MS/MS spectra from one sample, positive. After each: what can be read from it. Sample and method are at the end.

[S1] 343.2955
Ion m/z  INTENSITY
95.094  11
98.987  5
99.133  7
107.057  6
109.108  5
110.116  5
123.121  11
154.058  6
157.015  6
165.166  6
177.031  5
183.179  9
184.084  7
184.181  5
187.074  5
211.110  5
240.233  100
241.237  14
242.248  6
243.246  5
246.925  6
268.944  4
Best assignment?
Ion formula probably C19H39N2O3+. Class: Carboxylic acids and derivatives. RT = 5.5 min.
Annotated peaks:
  240.233 C15H30NO+
  242.248 C15H32NO+

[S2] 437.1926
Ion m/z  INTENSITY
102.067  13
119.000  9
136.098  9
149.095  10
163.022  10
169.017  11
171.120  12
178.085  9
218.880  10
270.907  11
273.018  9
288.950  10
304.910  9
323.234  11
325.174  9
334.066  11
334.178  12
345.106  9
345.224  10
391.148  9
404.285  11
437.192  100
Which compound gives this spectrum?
Ion formula probably C24H30NaO6+. This scan alone may not settle the call. RT = 6.2 min

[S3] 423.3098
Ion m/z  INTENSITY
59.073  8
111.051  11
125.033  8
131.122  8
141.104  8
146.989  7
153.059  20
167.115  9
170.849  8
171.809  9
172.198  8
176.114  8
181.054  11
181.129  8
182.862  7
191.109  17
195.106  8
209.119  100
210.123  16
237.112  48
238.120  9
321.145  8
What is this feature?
Ion formula probably C25H43O5+. RT = 9.1 min

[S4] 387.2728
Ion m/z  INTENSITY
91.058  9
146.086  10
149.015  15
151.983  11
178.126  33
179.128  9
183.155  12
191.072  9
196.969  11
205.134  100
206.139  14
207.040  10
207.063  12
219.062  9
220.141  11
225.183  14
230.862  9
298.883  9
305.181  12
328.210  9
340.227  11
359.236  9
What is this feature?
Ion formula probably C20H36N4NaO2+. This scan alone may not settle the call. RT = 3.8 min

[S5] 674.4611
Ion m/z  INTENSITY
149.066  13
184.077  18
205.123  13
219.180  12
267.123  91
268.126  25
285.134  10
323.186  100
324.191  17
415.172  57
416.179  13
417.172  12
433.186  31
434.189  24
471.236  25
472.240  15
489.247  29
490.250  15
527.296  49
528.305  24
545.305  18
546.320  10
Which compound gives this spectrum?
Ion formula C39H64NO8+; adduct and structure open. This scan alone may not settle the call. RT = 8.6 min

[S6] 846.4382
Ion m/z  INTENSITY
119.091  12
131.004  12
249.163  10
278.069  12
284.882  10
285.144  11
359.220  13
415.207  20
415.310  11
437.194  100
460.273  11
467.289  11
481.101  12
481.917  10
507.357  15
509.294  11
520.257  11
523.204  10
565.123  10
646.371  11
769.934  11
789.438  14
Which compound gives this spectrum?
Ion formula probably C48H64NO12+. This ion alone may not settle the call. RT = 6.3 min.
Annotated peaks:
  249.163 C19H21+
  359.220 C22H31O4+
  415.207 C31H27O+
  415.310 C26H41NO3+•
  437.194 C26H29O6+
  460.273 C19H42NO11+
  467.289 C25H41NO7+•
  481.101 C24H19NO10+•
  507.357 C29H49NO6+•
  509.294 C24H45O11+
  520.257 C27H38NO9+
  523.204 C25H33NO11+•
  565.123 C28H23NO12+•

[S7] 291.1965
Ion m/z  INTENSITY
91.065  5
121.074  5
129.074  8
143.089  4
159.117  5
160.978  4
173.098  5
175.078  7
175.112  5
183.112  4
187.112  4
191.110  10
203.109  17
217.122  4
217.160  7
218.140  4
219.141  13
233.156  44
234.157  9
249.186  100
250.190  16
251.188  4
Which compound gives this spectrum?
Likely formula C18H26O3 ([M+H]+, ion C18H27O3+). This scan alone may not settle the call. RT = 6.8 min.
Candidates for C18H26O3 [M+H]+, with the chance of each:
  42% Inocoterone acetate, CCC1=C2CCC3(C)C(OC(C)=O)CCC3C2CCC1=O
  3% COc1cc(C)c(OC(C)=O)c2c1C(C)CCC2C(C)C
  55% none of these
Annotated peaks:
  159.117 C12H15+
  175.112 C12H15O+
  187.112 C13H15O+
  217.122 C14H17O2+ loss of C4H10O
  217.160 C15H21O+ loss of C3H6O2
  249.186 C16H25O2+ loss of C2H2O

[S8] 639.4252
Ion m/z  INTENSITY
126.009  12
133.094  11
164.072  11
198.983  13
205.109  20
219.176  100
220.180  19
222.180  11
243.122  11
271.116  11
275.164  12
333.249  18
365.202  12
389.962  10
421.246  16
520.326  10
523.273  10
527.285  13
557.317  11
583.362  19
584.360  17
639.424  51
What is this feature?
Ion formula probably C39H59O7+. This ion alone may not settle the call. RT = 8.6 min

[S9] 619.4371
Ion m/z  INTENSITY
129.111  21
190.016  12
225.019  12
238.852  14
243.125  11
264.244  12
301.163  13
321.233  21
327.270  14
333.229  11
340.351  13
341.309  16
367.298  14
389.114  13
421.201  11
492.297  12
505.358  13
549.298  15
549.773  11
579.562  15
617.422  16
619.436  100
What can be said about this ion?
Ion formula probably C31H64NaO10+. This ion alone may not settle the call. RT = 7.8 min

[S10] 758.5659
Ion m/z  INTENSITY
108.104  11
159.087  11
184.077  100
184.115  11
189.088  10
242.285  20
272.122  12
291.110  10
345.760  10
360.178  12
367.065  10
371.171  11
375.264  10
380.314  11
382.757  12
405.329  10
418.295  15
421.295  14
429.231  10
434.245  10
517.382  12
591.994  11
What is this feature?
Ion formula C42H81NO8P+; adduct and structure open. This scan alone may not settle the call. RT = 8.9 min

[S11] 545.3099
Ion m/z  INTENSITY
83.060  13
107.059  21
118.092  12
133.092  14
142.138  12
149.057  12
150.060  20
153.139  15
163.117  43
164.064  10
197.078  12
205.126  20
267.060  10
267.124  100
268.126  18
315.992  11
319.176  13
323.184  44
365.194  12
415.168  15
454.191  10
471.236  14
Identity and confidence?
Fragments with one fitting formula: 153.139 C9H17N2+, 83.060 C4H7N2+. No formula scored well. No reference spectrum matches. RT = 8.6 min

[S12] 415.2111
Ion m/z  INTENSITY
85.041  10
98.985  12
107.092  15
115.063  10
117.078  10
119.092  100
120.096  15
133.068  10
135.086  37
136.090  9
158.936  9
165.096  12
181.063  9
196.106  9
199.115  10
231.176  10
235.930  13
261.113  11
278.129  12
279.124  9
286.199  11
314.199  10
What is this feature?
Ion formula probably C24H31O6+. This scan alone may not settle the call. RT = 6.2 min

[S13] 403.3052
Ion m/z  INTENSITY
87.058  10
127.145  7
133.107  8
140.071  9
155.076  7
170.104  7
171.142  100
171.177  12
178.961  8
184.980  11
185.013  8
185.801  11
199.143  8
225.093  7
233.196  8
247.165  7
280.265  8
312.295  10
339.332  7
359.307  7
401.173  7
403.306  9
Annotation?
Ion formula probably C22H43O6+. Much of the strong signal is not assigned to this ion. RT = 8.7 min

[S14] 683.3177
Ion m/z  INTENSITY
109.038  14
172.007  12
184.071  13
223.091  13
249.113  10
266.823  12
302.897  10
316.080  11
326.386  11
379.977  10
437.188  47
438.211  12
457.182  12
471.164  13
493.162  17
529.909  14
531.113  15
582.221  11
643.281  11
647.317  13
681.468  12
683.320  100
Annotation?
Ion formula probably C39H48NaO9+. This ion alone may not settle the call. RT = 6.3 min

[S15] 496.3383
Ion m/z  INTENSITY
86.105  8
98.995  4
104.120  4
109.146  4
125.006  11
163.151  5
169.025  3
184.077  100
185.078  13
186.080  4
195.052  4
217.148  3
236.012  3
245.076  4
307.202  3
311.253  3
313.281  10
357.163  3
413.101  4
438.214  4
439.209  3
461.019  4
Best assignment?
Ion formula C24H51NO7P+; adduct and structure open. RT = 6.7 min

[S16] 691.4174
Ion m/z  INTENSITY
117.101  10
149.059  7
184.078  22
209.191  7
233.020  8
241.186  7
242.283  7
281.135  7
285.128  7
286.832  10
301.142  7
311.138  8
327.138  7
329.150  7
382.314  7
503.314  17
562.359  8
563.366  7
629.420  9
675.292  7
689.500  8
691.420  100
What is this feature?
Ion formula probably C40H60NaO8+. This ion alone may not settle the call. RT = 9.4 min

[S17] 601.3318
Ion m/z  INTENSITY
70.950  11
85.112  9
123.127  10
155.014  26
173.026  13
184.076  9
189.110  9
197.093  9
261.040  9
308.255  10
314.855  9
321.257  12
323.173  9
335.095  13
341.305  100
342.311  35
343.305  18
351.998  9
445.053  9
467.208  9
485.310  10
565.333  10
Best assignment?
Tentatively the lipid LPI 18:0 (C27H53O12P, [M+H]+). This scan alone may not settle the call. RT = 7.3 min.
Annotated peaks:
  197.093 C7H18O4P+
  261.040 C13H9O6+
  321.257 C24H33+
  341.305 C21H41O3+
  485.310 C26H45O8+

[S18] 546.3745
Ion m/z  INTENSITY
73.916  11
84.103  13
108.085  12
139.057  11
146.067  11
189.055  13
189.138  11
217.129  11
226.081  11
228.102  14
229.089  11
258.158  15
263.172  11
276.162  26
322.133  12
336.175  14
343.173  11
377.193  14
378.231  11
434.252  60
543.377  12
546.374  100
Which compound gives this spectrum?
No formula scored well. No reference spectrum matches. RT = 9.1 min

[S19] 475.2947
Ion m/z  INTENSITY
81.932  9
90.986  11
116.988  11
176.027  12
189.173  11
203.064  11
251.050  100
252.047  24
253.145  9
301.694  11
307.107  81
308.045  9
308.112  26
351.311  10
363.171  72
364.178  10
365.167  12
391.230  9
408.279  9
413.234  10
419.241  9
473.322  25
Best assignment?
Ion formula C28H44O4P+; adduct and structure open. This scan alone may not settle the call. RT = 8.7 min

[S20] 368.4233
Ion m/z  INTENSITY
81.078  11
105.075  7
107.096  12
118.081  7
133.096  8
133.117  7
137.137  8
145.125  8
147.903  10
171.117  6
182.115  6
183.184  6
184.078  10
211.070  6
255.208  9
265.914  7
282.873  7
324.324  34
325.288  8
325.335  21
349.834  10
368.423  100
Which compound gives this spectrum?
Ion formula probably C25H54N+. This scan alone may not settle the call. RT = 9.5 min

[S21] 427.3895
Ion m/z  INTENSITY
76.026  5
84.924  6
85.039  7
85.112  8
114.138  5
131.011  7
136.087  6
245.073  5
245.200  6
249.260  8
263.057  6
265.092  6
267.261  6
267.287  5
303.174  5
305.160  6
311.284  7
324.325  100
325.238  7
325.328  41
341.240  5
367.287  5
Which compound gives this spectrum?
Ion formula probably C25H51N2O3+. RT = 7.5 min.
Candidates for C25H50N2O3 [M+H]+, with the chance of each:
  29% carboxymethyl-dimethyl-[3-(octadecanoylamino)propyl]azanium, CCCCCCCCCCCCCCCCCC(=O)NCCC[N+](C)(C)CC(=O)[O-]
  4% CC(C)CCCCCCCCCCCCCCC(=O)NCCC[N+](C)(C)CC(=O)[O-]
  67% none of these
Annotated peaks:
  85.039 C3H5N2O+
  324.325 C21H42NO+

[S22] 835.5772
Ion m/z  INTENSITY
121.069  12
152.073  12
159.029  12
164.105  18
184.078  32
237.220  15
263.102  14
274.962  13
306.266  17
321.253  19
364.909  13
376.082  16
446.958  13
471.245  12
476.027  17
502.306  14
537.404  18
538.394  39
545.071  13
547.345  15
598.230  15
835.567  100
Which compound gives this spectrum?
Ion formula probably C43H84N2O11P+. This scan alone may not settle the call. RT = 8.0 min

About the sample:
Source: Mus musculus
Acquired on: maXis
Sample: extract: ethanol-water (9:1); genotype: specific pathogen free; sex: female; health: healthy; method: extraction ethanol-water (9:1); C18 positive ESI
Dataset: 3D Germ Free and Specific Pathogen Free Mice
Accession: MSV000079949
